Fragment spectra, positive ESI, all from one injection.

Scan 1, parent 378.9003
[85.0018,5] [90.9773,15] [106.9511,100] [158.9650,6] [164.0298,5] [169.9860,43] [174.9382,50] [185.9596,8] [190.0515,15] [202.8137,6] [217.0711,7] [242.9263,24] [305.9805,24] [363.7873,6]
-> Reads as inorganic or metal-containing ion. RT 0.6 min.

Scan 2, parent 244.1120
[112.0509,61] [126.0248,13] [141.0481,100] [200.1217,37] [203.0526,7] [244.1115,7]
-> Likely S-methyl-ergothioneine, CSc1ncc(CC(C(=O)[O-])[N+](C)(C)C)[nH]1 (C10H17N3O2S, [M+H]+). RT 0.6 min.
Peak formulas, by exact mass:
112.0509 C4H6N3O+
126.0248 C5H6N2S+•
141.0481 C6H9N2S+
200.1217 C9H18N3S+ (loss of CO2)
244.1115 C10H18N3O2S+ (precursor)
Ranked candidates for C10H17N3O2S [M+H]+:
S-methyl-ergothioneine, CSc1ncc(CC(C(=O)[O-])[N+](C)(C)C)[nH]1 71%
none of these 29%

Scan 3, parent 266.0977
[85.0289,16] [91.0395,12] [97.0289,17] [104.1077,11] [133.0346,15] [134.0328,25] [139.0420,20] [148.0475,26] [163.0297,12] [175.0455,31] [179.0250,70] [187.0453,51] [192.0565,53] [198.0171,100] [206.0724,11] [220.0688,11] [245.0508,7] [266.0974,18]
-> No confident formula. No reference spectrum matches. RT 0.6 min.

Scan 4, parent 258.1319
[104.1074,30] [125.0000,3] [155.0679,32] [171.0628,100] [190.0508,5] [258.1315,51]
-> Tentative composition C10H21NNaO5+. Another ion of the same compound would help confirm this. RT 0.6 min.
Peak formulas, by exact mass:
104.1074 C5H14NO+
155.0679 C6H12NaO3+
171.0628 C6H12NaO4+ (loss of C4H9NO)
258.1315 C10H21NNaO5+ (precursor)

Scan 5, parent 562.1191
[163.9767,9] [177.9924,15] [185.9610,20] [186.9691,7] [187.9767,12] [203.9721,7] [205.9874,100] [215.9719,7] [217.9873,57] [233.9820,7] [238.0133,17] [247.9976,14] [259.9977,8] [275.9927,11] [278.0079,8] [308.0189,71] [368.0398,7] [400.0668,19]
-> Losses from the precursor: C6H10O5 to 400.0668, C12H20O10 to 238.0133. No confident formula. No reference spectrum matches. RT 0.6 min.

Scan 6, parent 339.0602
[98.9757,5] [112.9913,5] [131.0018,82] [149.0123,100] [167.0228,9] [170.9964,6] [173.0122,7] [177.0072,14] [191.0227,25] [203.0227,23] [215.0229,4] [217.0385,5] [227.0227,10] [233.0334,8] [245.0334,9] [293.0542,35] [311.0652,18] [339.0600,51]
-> Reads as metal adduct ion. RT 0.7 min.

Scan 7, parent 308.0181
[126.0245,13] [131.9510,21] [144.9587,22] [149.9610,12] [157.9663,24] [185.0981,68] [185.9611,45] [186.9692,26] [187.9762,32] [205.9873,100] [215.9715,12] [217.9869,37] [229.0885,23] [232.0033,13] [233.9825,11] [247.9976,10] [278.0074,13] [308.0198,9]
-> Reads as inorganic or metal-containing ion. RT 0.7 min.

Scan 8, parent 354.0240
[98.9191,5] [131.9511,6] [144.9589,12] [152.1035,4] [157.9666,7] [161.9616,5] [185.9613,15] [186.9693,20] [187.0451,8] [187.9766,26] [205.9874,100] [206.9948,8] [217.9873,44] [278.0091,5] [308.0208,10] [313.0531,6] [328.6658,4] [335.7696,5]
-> Reads as inorganic or metal-containing ion. RT 0.7 min.

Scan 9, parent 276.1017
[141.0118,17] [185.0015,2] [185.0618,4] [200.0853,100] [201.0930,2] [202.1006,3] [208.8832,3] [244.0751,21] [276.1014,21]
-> Losses from the precursor: CH4O to 244.0751. Candidate ion formulas, none certain: C10H18N3O4S+, score 0.67. If right, neutral C10H17N3O4S, [M+H]+. If C10H18N3O4S+: fragment formulas: 244.0751 C9H14N3O3S+, 200.0853 C8H14N3OS+, 141.0118 C5H5N2OS+. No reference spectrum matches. RT 0.8 min.

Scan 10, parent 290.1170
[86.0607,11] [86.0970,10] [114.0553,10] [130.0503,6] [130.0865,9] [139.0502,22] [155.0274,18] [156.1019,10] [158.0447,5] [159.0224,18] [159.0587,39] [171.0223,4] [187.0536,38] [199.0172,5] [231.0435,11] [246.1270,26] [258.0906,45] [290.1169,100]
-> Losses from the precursor: CH4O to 258.0906, CO2 to 246.1270, C3H9N to 231.0435. Candidate ion formulas, none certain: C11H20N3O4S+, score 0.72. If right, neutral C11H19N3O4S, [M+H]+. If C11H20N3O4S+: assigned ions: 258.0906 C10H16N3O3S+, 246.1270 C10H20N3O2S+, 231.0435 C8H11N2O4S+, 187.0536 C7H11N2O2S+, 171.0223 C6H7N2O2S+, 159.0587 C6H11N2OS+, 159.0224 C5H7N2O2S+, 158.0447 C6H8NO4+, 156.1019 C8H14NO2+, 155.0274 C6H7N2OS+, 139.0502 C6H7N2O2+, 130.0865 C6H12NO2+, 130.0503 C5H8NO3+, 114.0553 C5H8NO2+, 86.0970 C5H12N+, 86.0607 C4H8NO+. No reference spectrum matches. RT 0.8 min.

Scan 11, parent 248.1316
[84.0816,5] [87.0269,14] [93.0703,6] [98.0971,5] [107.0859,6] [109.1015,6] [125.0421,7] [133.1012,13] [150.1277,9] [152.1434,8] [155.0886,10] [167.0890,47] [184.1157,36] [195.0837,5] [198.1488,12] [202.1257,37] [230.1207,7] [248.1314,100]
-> Likely formula C11H21NO3S ([M+H]+, ion C11H22NO3S+). RT 2.8 min.
Peak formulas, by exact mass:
84.0816 C5H10N+
87.0269 C4H7S+
93.0703 C7H9+
98.0971 C6H12N+
107.0859 C8H11+
109.1015 C8H13+
125.0421 C7H9S+
133.1012 C10H13+
150.1277 C10H16N+ (loss of CH6O3S)
152.1434 C10H18N+ (loss of CH4O3S)
155.0886 C9H15S+ (loss of C2H7NO3)
167.0890 C10H15S+ (loss of CH7NO3)
184.1157 C10H18NS+ (loss of CH2O2 + H2O)
195.0837 C11H15OS+ (loss of 2 H2O + NH3)
198.1488 C11H20NO2+ (loss of H2OS)
202.1257 C10H20NOS+ (loss of CH2O2)
230.1207 C11H20NO2S+ (loss of H2O)
248.1314 C11H22NO3S+ (precursor)

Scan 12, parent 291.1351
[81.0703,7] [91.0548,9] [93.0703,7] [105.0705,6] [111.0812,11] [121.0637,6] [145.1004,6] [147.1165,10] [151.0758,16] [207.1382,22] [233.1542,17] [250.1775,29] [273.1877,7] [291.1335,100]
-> No confident formula. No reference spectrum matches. RT 4.7 min.

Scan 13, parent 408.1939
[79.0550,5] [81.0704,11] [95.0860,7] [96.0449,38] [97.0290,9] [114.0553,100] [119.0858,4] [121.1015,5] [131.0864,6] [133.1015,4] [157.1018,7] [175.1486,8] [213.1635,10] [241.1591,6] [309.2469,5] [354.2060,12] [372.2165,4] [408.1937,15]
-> No confident formula. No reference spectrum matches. RT 6.3 min.

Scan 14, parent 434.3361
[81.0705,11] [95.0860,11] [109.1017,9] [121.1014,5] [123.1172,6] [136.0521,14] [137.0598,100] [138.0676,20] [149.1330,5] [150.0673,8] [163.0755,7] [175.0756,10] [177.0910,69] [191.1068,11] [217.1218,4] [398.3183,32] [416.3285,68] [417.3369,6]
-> No confident formula. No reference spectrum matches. RT 7.6 min.

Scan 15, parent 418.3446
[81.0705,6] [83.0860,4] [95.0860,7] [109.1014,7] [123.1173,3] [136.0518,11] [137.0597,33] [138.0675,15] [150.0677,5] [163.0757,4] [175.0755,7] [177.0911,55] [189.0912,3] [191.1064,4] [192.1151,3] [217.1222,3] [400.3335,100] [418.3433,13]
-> No confident formula. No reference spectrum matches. RT 9.3 min.

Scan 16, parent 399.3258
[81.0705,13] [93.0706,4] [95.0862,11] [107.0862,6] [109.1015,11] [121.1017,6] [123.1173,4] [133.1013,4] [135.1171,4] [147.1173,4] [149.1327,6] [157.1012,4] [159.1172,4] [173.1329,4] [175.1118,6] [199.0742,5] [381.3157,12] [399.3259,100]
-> Ion formula C27H43O2+; adduct and structure open. Likely class: Steroids and steroid derivatives. This scan alone may not settle the call. RT 9.4 min.
Peak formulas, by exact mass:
81.0705 C6H9+
93.0706 C7H9+
95.0862 C7H11+
107.0862 C8H11+
109.1015 C8H13+
121.1017 C9H13+
123.1173 C9H15+
133.1013 C10H13+
135.1171 C10H15+
147.1173 C11H15+
149.1327 C11H17+
157.1012 C12H13+
159.1172 C12H15+
173.1329 C13H17+
175.1118 C12H15O+
381.3157 C27H41O+ (loss of H2O)
399.3259 C27H43O2+ (precursor)
Ranked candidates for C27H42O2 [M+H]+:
CC(C)CCCC(C)C1CCC2C3=C(CCC21C)C1(C)CCC(O)CC1=CC3=O 10%
none of these 90%

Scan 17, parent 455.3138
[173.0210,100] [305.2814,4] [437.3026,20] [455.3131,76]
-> Candidate ion formulas, none certain: C27H44NaO4+, score 0.16. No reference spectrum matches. RT 13.2 min.

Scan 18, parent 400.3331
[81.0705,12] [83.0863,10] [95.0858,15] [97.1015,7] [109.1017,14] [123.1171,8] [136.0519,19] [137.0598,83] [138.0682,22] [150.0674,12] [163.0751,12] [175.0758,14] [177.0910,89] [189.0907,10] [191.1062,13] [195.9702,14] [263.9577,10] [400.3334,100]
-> No confident formula. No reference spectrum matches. RT 13.2 min.

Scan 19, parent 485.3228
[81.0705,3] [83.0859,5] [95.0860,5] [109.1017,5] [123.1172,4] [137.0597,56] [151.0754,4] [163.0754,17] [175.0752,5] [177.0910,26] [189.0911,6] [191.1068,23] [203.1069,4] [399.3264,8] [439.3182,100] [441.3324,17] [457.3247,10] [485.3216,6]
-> Losses from the precursor: CH2O2 to 439.3182. Candidate ion formulas, none certain: C25H45N2O7+, score 0.88. If right, neutral C25H44N2O7, [M+H]+. If C25H45N2O7+: assigned ions: 441.3324 C24H45N2O5+, 439.3182 C24H43N2O5+, 191.1068 C12H15O2+, 189.0911 C12H13O2+, 177.0910 C11H13O2+, 175.0752 C11H11O2+, 163.0754 C10H11O2+, 151.0754 C9H11O2+, 137.0597 C8H9O2+, 123.1172 C9H15+, 109.1017 C8H13+, 95.0860 C7H11+, 83.0859 C6H11+. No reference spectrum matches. RT 13.4 min.

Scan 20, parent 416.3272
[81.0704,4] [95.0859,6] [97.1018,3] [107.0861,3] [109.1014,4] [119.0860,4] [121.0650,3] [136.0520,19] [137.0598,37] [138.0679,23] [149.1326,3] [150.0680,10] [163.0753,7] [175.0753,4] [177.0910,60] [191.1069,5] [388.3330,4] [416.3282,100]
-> Candidate ion formulas, none certain: C25H42N3O2+, score 0.60. If right, neutral C25H41N3O2, [M+H]+. If C25H42N3O2+: assigned ions: 388.3330 C24H42N3O+, 191.1069 C12H15O2+, 177.0910 C11H13O2+, 175.0753 C11H11O2+, 163.0753 C10H11O2+, 149.1326 C11H17+, 137.0598 C8H9O2+, 121.0650 C8H9O+, 119.0860 C9H11+, 109.1014 C8H13+, 107.0861 C8H11+, 97.1018 C7H13+, 95.0859 C7H11+, 81.0704 C6H9+. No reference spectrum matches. RT 13.5 min.

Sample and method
Sample origin: Stachytarpheta cayennensis
Mass spectrometer: Q Exactive
Extract: methanol-water (4:1)
Latitude and longitude as deposited: 21.64 N, 158.07 W
Method: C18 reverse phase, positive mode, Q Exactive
Material: plant
Data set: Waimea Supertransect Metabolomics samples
